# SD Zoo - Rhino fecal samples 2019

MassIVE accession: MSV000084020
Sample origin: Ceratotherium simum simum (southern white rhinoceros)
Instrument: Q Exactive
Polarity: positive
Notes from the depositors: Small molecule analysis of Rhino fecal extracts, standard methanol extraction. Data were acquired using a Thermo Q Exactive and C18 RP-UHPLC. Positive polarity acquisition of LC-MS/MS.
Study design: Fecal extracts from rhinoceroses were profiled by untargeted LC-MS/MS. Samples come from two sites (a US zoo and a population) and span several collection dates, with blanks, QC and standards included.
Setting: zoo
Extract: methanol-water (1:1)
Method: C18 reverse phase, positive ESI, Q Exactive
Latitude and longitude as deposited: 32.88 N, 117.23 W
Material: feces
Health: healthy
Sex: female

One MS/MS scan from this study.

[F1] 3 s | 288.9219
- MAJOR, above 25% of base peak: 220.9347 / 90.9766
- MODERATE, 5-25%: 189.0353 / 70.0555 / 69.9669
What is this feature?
Likely inorganic or metal-containing ion. (p = 0.65)
